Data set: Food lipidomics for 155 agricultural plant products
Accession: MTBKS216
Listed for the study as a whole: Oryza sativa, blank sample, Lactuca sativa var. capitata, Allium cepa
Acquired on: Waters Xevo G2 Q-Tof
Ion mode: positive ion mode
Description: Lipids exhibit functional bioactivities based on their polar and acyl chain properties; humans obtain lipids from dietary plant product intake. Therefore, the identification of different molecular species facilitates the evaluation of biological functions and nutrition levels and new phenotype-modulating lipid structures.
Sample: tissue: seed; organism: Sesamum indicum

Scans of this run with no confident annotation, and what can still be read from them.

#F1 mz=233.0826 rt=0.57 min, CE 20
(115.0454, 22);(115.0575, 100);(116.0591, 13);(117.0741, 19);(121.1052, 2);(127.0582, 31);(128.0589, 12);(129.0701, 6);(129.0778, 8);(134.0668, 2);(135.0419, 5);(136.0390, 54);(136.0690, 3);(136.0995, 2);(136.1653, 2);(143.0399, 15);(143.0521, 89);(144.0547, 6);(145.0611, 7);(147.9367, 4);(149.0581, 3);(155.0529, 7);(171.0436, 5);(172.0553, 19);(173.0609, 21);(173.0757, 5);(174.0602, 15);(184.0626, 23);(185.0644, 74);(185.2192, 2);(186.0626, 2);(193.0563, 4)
Best ion formula, uncertain: C13H13O4+. This spectrum alone may not be enough to confirm it. Much of the strong signal is not assigned to this ion.

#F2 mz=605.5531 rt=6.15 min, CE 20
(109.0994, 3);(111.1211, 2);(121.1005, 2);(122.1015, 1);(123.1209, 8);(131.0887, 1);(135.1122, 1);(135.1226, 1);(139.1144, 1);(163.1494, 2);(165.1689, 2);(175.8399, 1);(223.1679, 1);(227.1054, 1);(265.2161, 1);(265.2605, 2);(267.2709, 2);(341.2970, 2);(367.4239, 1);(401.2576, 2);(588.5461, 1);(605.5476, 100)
Small ions: 163.1494 C12H19+, 135.1122 C5H15N2O2+.

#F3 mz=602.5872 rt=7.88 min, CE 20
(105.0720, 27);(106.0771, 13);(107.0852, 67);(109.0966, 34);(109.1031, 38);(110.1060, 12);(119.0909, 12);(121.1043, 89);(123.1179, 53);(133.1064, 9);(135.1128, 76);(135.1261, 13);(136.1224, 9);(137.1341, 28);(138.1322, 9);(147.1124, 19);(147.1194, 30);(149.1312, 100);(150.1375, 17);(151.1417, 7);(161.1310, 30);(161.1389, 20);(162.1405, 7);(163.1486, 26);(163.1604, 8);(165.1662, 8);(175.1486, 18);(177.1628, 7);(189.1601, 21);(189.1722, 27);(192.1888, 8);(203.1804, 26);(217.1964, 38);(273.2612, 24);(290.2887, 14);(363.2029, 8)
Best ion formula, uncertain: C40H76NO2+. Much of the strong signal is not assigned to this ion.

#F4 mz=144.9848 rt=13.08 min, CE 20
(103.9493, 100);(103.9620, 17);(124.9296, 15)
Likely inorganic or metal-containing ion. This scan alone may not settle the call. (p = 0.78)
